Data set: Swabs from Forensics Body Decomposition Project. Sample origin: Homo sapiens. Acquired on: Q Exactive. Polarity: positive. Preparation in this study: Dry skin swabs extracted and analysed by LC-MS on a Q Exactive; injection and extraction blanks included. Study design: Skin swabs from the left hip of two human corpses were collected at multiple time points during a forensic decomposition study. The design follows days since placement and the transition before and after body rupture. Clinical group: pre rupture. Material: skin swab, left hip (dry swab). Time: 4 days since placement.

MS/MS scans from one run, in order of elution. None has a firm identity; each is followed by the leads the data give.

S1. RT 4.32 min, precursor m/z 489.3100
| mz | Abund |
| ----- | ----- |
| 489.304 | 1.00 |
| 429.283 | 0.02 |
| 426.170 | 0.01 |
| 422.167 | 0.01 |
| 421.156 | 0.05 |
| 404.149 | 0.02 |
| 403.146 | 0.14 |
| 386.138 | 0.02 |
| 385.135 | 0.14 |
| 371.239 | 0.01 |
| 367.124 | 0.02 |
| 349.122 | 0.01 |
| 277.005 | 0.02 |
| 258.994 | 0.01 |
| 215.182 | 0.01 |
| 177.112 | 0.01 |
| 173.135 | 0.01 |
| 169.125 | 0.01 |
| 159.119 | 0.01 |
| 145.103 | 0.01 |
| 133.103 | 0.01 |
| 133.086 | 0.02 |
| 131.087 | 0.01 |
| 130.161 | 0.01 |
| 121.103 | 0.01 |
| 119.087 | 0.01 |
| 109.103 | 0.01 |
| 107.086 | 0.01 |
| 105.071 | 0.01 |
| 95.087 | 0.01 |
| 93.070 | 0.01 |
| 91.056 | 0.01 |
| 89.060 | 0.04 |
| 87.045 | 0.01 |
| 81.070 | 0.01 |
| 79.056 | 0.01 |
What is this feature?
By mass alone: 107.086 C8H11+, 93.070 C7H9+, 89.060 C4H9O2+, 81.070 C6H9+. Commonly read as 89.060 (polyethylene glycol unit), though other structures fit.

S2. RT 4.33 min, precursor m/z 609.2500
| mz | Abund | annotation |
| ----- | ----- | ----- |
| 609.251 | 1.00 | C28H42NaO13+ (precursor) |
| 551.242 | 0.13 |  |
| 550.233 | 0.18 |  |
| 549.230 | 0.54 | C26H38NaO11+ (loss of C2H4O2) |
| 489.209 | 0.33 | C24H34NaO9+ |
| 429.188 | 0.17 | C22H30NaO7+ |
| 232.142 | 0.13 |  |
| 231.138 | 0.36 | C15H19O2+ |
| 227.143 | 0.22 | C16H19O+ |
| 185.132 | 0.16 | C14H17+ |
| 171.117 | 0.32 | C13H15+ |
| 169.103 | 0.19 |  |
| 159.119 | 0.14 |  |
| 157.101 | 0.17 | C12H13+ |
| 145.101 | 0.27 | C11H13+ |
| 143.086 | 0.39 | C11H11+ |
| 133.103 | 0.17 |  |
| 133.086 | 0.41 |  |
| 131.087 | 0.36 |  |
| 129.070 | 0.26 | C10H9+ |
| 119.086 | 0.27 | C9H11+ |
| 117.070 | 0.26 | C9H9+ |
| 107.086 | 0.19 | C8H11+ |
| 107.051 | 0.14 |  |
| 105.070 | 0.34 | C8H9+ |
| 97.065 | 0.16 | C6H9O+ |
| 95.086 | 0.26 | C7H11+ |
| 95.050 | 0.29 | C6H7O+ |
| 93.070 | 0.30 | C7H9+ |
| 91.056 | 0.35 |  |
| 89.060 | 0.79 | C4H9O2+ |
| 87.045 | 0.31 | C4H7O2+ |
| 83.050 | 0.26 | C5H7O+ |
| 81.070 | 0.30 | C6H9+ |
| 81.034 | 0.38 | C5H5O+ |
| 79.055 | 0.46 | C6H7+ |
What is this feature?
Best ion formula, uncertain: C28H42NaO13+. Confidence 0.61.

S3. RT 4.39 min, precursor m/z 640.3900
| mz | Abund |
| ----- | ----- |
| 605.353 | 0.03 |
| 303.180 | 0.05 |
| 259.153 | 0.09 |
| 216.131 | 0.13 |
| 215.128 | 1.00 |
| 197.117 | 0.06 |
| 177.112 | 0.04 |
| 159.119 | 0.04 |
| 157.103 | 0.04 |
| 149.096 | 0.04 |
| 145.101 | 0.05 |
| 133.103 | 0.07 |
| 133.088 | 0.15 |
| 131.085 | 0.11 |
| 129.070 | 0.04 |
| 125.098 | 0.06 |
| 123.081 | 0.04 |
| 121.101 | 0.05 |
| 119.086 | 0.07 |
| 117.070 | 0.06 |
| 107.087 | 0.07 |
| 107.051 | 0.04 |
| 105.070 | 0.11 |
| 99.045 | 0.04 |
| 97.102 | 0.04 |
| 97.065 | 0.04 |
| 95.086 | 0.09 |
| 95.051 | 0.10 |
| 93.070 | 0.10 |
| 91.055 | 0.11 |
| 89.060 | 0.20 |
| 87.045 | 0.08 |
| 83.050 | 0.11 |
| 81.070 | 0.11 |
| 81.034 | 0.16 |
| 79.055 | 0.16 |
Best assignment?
By mass alone: 131.085 C10H11+, 121.101 C9H13+, 119.086 C9H11+, 117.070 C9H9+, 105.070 C8H9+, 95.086 C7H11+, 93.070 C7H9+, 91.055 C7H7+, 89.060 C4H9O2+, 87.045 C4H7O2+, 83.050 C5H7O+, 81.070 C6H9+, 81.034 C5H5O+, 79.055 C6H7+. Commonly read as 89.060 (polyethylene glycol unit), though other structures fit.

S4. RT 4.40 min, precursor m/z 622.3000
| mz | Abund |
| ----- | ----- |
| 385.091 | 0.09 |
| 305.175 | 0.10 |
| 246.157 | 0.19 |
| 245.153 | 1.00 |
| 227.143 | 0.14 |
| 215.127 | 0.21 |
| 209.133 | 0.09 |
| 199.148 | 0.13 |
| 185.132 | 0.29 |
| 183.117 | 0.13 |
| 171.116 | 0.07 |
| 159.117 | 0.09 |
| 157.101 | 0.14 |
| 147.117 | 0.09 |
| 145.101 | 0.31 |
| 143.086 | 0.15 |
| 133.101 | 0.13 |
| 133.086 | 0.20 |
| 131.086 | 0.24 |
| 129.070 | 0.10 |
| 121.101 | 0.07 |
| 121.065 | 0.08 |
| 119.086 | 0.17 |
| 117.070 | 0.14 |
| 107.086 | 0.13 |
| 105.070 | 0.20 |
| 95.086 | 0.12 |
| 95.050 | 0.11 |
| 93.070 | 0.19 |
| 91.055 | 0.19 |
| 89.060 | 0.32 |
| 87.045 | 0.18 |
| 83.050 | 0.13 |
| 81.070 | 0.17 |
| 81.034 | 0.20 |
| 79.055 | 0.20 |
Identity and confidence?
By mass alone: 159.117 C12H15+, 157.101 C12H13+, 147.117 C11H15+, 145.101 C11H13+, 143.086 C11H11+, 131.086 C10H11+, 129.070 C10H9+, 121.101 C9H13+, 119.086 C9H11+, 117.070 C9H9+, 107.086 C8H11+, 105.070 C8H9+, 95.086 C7H11+, 93.070 C7H9+, 91.055 C7H7+, 89.060 C4H9O2+, 87.045 C4H7O2+, 83.050 C5H7O+, 81.070 C6H9+, 81.034 C5H5O+, 79.055 C6H7+. Commonly read as 91.055 (benzyl or tropylium), 89.060 (polyethylene glycol unit), though other structures fit. Candidate ion formulas, none certain: C35H44NO9+ 0.16.

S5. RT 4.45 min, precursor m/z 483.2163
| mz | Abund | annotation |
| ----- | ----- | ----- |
| 424.200 | 0.26 |  |
| 423.197 | 1.00 | C20H32NaO8+ (loss of C2H4O2) |
| 364.181 | 0.25 |  |
| 363.177 | 0.95 | C18H28NaO6+ |
| 304.160 | 0.13 |  |
| 303.156 | 0.73 | C16H24NaO4+ |
| 245.154 | 0.12 | C16H21O2+ |
| 243.135 | 0.11 | C14H20NaO2+ |
| 221.155 | 0.07 | C14H21O2+ |
| 215.128 | 0.10 | C11H19O4+ |
| 203.145 | 0.06 |  |
| 185.133 | 0.10 | C14H17+ |
| 177.114 | 0.05 |  |
| 175.148 | 0.07 | C13H19+ |
| 161.133 | 0.12 | C12H17+ |
| 157.103 | 0.06 |  |
| 145.103 | 0.09 |  |
| 133.103 | 0.08 |  |
| 133.086 | 0.24 |  |
| 131.086 | 0.11 | C10H11+ |
| 121.101 | 0.08 | C9H13+ |
| 119.086 | 0.12 | C9H11+ |
| 115.075 | 0.09 | C6H11O2+ |
| 109.101 | 0.08 | C8H13+ |
| 107.086 | 0.16 | C8H11+ |
| 105.070 | 0.11 | C8H9+ |
| 101.060 | 0.42 | C5H9O2+ |
| 97.102 | 0.07 | C7H13+ |
| 95.086 | 0.18 | C7H11+ |
| 93.070 | 0.12 | C7H9+ |
| 91.055 | 0.07 | C7H7+ |
| 89.060 | 0.41 | C4H9O2+ |
| 87.045 | 0.14 | C4H7O2+ |
| 83.087 | 0.05 |  |
| 81.071 | 0.17 | C6H9+ |
| 79.055 | 0.10 | C6H7+ |
What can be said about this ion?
Likely formula C22H36O10 ([M+Na]+, ion C22H36NaO10+). Confidence 0.82.

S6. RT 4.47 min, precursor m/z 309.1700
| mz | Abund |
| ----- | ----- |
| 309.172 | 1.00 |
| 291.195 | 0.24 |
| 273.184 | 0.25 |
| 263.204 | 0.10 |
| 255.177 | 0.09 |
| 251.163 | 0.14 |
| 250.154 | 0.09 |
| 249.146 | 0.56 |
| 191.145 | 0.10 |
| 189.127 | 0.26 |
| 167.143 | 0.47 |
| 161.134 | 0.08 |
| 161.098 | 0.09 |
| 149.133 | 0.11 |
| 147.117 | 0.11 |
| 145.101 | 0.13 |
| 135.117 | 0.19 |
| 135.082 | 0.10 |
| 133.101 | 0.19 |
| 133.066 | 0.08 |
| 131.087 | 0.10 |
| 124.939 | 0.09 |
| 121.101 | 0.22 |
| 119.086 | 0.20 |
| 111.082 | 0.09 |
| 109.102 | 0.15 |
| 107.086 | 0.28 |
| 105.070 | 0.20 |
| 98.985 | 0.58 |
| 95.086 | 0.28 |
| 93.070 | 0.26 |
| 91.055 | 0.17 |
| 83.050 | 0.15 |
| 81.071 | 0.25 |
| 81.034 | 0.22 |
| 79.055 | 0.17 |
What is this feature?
Neutral losses: C6H10O5 to 147.117. By mass alone: 149.133 C11H17+, 147.117 C11H15+, 145.101 C11H13+, 135.117 C10H15+, 135.082 C9H11O+, 121.101 C9H13+, 119.086 C9H11+, 109.102 C8H13+, 107.086 C8H11+, 105.070 C8H9+, 95.086 C7H11+, 93.070 C7H9+, 91.055 C7H7+, 83.050 C5H7O+, 81.071 C6H9+, 81.034 C5H5O+, 79.055 C6H7+. Commonly read as 91.055 (benzyl or tropylium), though other structures fit.

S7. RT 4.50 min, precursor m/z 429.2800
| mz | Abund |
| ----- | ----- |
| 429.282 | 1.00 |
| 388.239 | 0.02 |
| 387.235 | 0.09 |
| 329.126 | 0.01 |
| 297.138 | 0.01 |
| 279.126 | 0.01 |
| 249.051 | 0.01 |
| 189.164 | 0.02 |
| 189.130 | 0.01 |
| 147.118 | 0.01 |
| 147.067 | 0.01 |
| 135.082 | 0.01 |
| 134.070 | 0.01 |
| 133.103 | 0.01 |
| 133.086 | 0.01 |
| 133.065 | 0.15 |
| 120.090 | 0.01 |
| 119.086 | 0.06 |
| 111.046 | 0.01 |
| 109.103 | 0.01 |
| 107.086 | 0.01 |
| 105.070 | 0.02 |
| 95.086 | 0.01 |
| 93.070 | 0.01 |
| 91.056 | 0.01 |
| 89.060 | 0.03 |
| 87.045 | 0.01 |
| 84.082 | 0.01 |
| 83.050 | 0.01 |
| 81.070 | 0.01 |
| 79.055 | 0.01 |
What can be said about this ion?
Neutral losses: C3H6 to 387.235. By mass alone: 119.086 C9H11+, 107.086 C8H11+, 105.070 C8H9+, 95.086 C7H11+, 93.070 C7H9+, 89.060 C4H9O2+, 87.045 C4H7O2+, 81.070 C6H9+. Commonly read as 89.060 (polyethylene glycol unit), though other structures fit.

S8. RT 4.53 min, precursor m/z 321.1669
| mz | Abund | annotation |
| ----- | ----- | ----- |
| 321.167 | 1.00 | C16H26NaO5+ (precursor) |
| 263.164 | 0.14 |  |
| 263.125 | 0.12 | C13H20NaO4+ (loss of C3H6O) |
| 262.150 | 0.06 |  |
| 261.146 | 0.34 | C14H22NaO3+ (loss of C2H4O2) |
| 239.163 | 0.06 |  |
| 203.143 | 0.17 | C14H19O+ |
| 203.107 | 0.04 | C13H15O2+ |
| 185.135 | 0.04 |  |
| 183.138 | 0.09 | C11H19O2+ |
| 165.127 | 0.13 | C11H17O+ |
| 161.135 | 0.06 |  |
| 159.117 | 0.05 | C12H15+ |
| 147.117 | 0.14 | C11H15+ |
| 147.082 | 0.04 |  |
| 145.103 | 0.06 |  |
| 141.129 | 0.04 |  |
| 133.103 | 0.04 |  |
| 131.087 | 0.03 |  |
| 124.120 | 0.12 |  |
| 123.117 | 0.48 | C9H15+ |
| 121.101 | 0.19 | C9H13+ |
| 119.086 | 0.09 | C9H11+ |
| 117.071 | 0.04 |  |
| 109.102 | 0.03 | C8H13+ |
| 107.086 | 0.05 | C8H11+ |
| 105.070 | 0.08 | C8H9+ |
| 97.066 | 0.04 |  |
| 95.086 | 0.10 | C7H11+ |
| 95.050 | 0.06 | C6H7O+ |
| 93.070 | 0.11 | C7H9+ |
| 91.055 | 0.05 | C7H7+ |
| 85.066 | 0.04 | C5H9O+ |
| 83.050 | 0.04 | C5H7O+ |
| 81.070 | 0.34 | C6H9+ |
| 79.055 | 0.05 | C6H7+ |
Identity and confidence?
Best ion formula, uncertain: C16H26NaO5+. Confidence 0.85.
Candidates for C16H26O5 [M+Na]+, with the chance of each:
- Artemether, COC1OC2OC3(C)CCC4C(C)CCC(C1C)C24OO3 24%
- none of these 76%

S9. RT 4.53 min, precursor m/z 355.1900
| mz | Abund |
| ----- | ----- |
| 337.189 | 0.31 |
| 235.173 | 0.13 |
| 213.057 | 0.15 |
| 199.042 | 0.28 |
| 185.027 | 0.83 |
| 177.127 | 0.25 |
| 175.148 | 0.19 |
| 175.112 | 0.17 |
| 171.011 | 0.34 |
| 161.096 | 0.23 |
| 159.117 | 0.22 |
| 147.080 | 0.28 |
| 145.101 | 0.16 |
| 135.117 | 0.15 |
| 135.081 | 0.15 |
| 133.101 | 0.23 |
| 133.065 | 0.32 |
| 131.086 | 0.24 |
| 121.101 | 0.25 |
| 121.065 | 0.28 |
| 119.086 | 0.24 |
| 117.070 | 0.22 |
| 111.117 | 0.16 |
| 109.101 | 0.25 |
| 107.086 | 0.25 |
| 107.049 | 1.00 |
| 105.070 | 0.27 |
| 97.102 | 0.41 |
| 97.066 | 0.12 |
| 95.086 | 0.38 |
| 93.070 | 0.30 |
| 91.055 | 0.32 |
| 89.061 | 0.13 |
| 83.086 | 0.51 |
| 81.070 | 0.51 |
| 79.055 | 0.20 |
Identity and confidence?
By mass alone: 159.117 C12H15+, 145.101 C11H13+, 135.117 C10H15+, 131.086 C10H11+, 121.101 C9H13+, 119.086 C9H11+, 117.070 C9H9+, 111.117 C8H15+, 109.101 C8H13+, 107.086 C8H11+, 105.070 C8H9+, 97.102 C7H13+, 95.086 C7H11+, 93.070 C7H9+, 91.055 C7H7+, 83.086 C6H11+, 81.070 C6H9+, 79.055 C6H7+. Commonly read as 91.055 (benzyl or tropylium), though other structures fit.

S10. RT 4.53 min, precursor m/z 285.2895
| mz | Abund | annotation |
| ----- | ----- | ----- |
| 285.290 | 0.60 | C17H37N2O+ (precursor) |
| 241.235 | 0.20 |  |
| 240.232 | 1.00 | C15H30NO+ (loss of C2H7N) |
| 183.174 | 0.03 |  |
| 165.127 | 0.01 |  |
| 109.101 | 0.02 |  |
| 95.086 | 0.02 |  |
| 86.097 | 0.02 |  |
Which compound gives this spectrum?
Likely N-[3-(Dimethylamino)propyl]dodecanamide, CCCCCCCCCCCC(=O)NCCCN(C)C or a close isomer (C17H36N2O, [M+H]+). Likely class: Fatty Acyls. Confidence 0.90.
Candidates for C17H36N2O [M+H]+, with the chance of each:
- N-[3-(Dimethylamino)propyl]dodecanamide, CCCCCCCCCCCC(=O)NCCCN(C)C 90%
- none of these 10%

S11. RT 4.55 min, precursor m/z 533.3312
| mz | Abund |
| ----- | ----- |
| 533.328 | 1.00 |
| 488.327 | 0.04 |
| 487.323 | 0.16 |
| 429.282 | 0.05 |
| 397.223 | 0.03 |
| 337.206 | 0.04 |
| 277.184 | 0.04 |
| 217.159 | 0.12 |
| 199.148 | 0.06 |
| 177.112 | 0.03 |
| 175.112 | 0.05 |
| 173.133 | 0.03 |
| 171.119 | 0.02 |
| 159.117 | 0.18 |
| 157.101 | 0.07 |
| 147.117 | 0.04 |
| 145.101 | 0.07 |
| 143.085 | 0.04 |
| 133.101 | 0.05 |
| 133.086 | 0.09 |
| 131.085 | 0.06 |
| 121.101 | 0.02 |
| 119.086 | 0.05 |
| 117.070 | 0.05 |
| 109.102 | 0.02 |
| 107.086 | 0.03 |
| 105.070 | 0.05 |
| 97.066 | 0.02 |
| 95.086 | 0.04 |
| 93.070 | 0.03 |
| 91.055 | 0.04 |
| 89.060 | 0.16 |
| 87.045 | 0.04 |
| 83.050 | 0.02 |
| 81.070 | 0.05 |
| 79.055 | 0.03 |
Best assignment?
By mass alone: 173.133 C13H17+, 159.117 C12H15+, 157.101 C12H13+, 147.117 C11H15+, 145.101 C11H13+, 143.085 C11H11+, 131.085 C10H11+, 121.101 C9H13+, 119.086 C9H11+, 117.070 C9H9+, 109.102 C8H13+, 107.086 C8H11+, 105.070 C8H9+, 95.086 C7H11+, 93.070 C7H9+, 91.055 C7H7+, 89.060 C4H9O2+, 87.045 C4H7O2+, 83.050 C5H7O+, 81.070 C6H9+, 79.055 C6H7+. Commonly read as 91.055 (benzyl or tropylium), 89.060 (polyethylene glycol unit), though other structures fit.

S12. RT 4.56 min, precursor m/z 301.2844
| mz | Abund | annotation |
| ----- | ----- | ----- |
| 301.285 | 0.13 | C17H37N2O2+ (precursor) |
| 242.248 | 0.02 |  |
| 241.235 | 0.20 |  |
| 240.232 | 1.00 | C15H30NO+ (loss of C2H7NO) |
| 183.174 | 0.02 |  |
| 123.117 | 0.02 |  |
| 121.101 | 0.01 |  |
| 109.101 | 0.02 |  |
| 95.086 | 0.03 |  |
| 88.076 | 0.02 |  |
| 83.086 | 0.01 |  |
| 81.070 | 0.03 |  |
What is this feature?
Likely lauramidopropyl dimethylamine oxide, CCCCCCCCCCCC(=O)NCCC[N+](C)(C)[O-] or a close isomer (C17H36N2O2, [M+H]+). Likely class: Fatty Acyls. Confidence 0.76.
Candidates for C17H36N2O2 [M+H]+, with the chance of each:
- lauramidopropyl dimethylamine oxide, CCCCCCCCCCCC(=O)NCCC[N+](C)(C)[O-] 76%
- none of these 24%

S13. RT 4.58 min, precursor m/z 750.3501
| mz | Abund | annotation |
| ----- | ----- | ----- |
| 313.179 | 0.37 | C20H25O3+ |
| 253.159 | 0.54 | C18H21O+ |
| 211.148 | 0.23 | C16H19+ |
| 195.117 | 0.32 | C15H15+ |
| 183.117 | 0.18 | C14H15+ |
| 169.103 | 0.24 |  |
| 167.085 | 0.18 | C13H11+ |
| 157.101 | 0.21 | C12H13+ |
| 155.086 | 0.19 | C12H11+ |
| 149.096 | 0.20 | C10H13O+ |
| 145.101 | 0.23 | C11H13+ |
| 143.086 | 0.23 | C11H11+ |
| 141.070 | 0.18 | C11H9+ |
| 133.101 | 0.23 |  |
| 131.086 | 0.57 | C10H11+ |
| 129.070 | 0.31 | C10H9+ |
| 125.060 | 0.17 | C7H9O2+ |
| 123.081 | 0.22 | C8H11O+ |
| 121.065 | 0.22 | C8H9O+ |
| 119.086 | 0.29 | C9H11+ |
| 117.070 | 0.37 | C9H9+ |
| 109.065 | 0.19 | C7H9O+ |
| 107.086 | 0.26 | C8H11+ |
| 107.049 | 0.31 | C7H7O+ |
| 105.070 | 0.50 | C8H9+ |
| 97.065 | 0.27 | C6H9O+ |
| 95.086 | 0.30 | C7H11+ |
| 95.050 | 0.90 | C6H7O+ |
| 93.070 | 0.45 | C7H9+ |
| 91.055 | 0.58 | C7H7+ |
| 89.060 | 0.26 | C4H9O2+ |
| 87.045 | 0.17 | C4H7O2+ |
| 83.050 | 0.55 | C5H7O+ |
| 81.070 | 0.44 | C6H9+ |
| 81.034 | 1.00 | C5H5O+ |
| 79.055 | 0.76 | C6H7+ |
Which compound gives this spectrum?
Best ion formula, uncertain: C34H56NO17+. Confidence 0.75.

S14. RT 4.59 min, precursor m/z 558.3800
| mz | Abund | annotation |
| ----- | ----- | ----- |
| 447.355 | 0.04 |  |
| 259.173 | 0.06 |  |
| 221.141 | 0.04 |  |
| 199.151 | 0.04 |  |
| 177.112 | 0.14 |  |
| 175.135 | 0.05 |  |
| 172.141 | 0.13 |  |
| 171.138 | 1.00 | C10H19O2+ |
| 171.118 | 0.04 | C13H15+ |
| 159.119 | 0.04 |  |
| 157.103 | 0.03 |  |
| 147.118 | 0.04 |  |
| 145.101 | 0.07 | C11H13+ |
| 143.087 | 0.03 |  |
| 133.101 | 0.06 |  |
| 133.086 | 0.43 |  |
| 131.086 | 0.05 | C10H11+ |
| 131.072 | 0.03 |  |
| 123.118 | 0.04 |  |
| 121.103 | 0.04 |  |
| 119.086 | 0.06 | C9H11+ |
| 117.091 | 0.21 | C6H13O2+ |
| 117.071 | 0.04 |  |
| 115.076 | 0.07 | C6H11O2+ |
| 109.102 | 0.04 | C8H13+ |
| 107.086 | 0.06 | C8H11+ |
| 105.070 | 0.06 | C8H9+ |
| 102.068 | 0.06 |  |
| 101.060 | 0.08 | C5H9O2+ |
| 95.086 | 0.08 | C7H11+ |
| 93.070 | 0.06 | C7H9+ |
| 91.055 | 0.06 | C7H7+ |
| 89.060 | 0.60 | C4H9O2+ |
| 87.045 | 0.16 | C4H7O2+ |
| 81.070 | 0.10 | C6H9+ |
| 79.055 | 0.06 | C6H7+ |
Identity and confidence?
Tentatively CCCCCCCC(=O)OCCOCCOCCOCCOCCOCCOCCOCCOCCO (C26H52O11, [M+NH4]+). Confidence 0.54.
Candidates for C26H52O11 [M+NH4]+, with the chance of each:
- CCCCCCCC(=O)OCCOCCOCCOCCOCCOCCOCCOCCOCCO 54%
- CCCCC(CC)C(=O)OCCOCCOCCOCCOCCOCCOCCOCCOCCO 4%
- none of these 42%

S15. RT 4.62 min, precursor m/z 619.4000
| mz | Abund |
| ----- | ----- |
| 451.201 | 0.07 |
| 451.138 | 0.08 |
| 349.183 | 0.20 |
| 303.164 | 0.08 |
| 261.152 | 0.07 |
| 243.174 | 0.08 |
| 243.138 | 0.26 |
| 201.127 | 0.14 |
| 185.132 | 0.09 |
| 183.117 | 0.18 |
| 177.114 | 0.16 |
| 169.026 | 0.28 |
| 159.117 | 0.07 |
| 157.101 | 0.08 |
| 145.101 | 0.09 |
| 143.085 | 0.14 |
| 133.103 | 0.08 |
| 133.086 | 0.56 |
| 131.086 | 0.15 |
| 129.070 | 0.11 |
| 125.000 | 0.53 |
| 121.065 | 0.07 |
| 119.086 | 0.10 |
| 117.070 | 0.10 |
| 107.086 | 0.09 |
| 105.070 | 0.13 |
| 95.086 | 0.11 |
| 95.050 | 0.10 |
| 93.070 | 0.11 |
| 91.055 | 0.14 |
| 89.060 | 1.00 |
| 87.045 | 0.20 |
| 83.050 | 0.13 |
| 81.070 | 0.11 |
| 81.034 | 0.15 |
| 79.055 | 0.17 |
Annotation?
By mass alone: 159.117 C12H15+, 157.101 C12H13+, 145.101 C11H13+, 143.085 C11H11+, 131.086 C10H11+, 129.070 C10H9+, 119.086 C9H11+, 117.070 C9H9+, 107.086 C8H11+, 105.070 C8H9+, 95.086 C7H11+, 95.050 C6H7O+, 93.070 C7H9+, 91.055 C7H7+, 89.060 C4H9O2+, 87.045 C4H7O2+, 83.050 C5H7O+, 81.070 C6H9+, 81.034 C5H5O+, 79.055 C6H7+. Commonly read as 89.060 (polyethylene glycol unit), though other structures fit.

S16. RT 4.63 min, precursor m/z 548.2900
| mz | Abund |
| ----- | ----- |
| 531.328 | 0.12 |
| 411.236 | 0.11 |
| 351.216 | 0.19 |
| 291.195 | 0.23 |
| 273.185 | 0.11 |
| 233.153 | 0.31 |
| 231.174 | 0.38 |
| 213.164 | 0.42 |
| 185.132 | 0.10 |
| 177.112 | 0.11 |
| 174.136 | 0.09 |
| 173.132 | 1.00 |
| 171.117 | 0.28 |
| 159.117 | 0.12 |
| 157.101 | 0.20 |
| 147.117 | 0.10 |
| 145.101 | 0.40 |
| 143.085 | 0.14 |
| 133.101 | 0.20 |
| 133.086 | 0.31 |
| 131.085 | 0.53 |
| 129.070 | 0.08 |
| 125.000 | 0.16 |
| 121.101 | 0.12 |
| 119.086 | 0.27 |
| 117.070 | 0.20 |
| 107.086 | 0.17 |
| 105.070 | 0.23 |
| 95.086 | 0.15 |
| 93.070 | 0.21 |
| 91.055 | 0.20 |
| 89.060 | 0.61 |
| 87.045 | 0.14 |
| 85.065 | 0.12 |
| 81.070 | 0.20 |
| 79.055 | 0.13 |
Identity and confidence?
By mass alone: 173.132 C13H17+, 171.117 C13H15+, 159.117 C12H15+, 157.101 C12H13+, 147.117 C11H15+, 145.101 C11H13+, 143.085 C11H11+, 131.085 C10H11+, 129.070 C10H9+, 121.101 C9H13+, 119.086 C9H11+, 117.070 C9H9+, 107.086 C8H11+, 105.070 C8H9+, 95.086 C7H11+, 93.070 C7H9+, 91.055 C7H7+, 89.060 C4H9O2+, 87.045 C4H7O2+, 85.065 C5H9O+, 81.070 C6H9+, 79.055 C6H7+. Commonly read as 91.055 (benzyl or tropylium), 89.060 (polyethylene glycol unit), though other structures fit. Candidate ion formulas, none certain: C26H46NO9S+ 0.15; C22H46NO14+ 0.09.
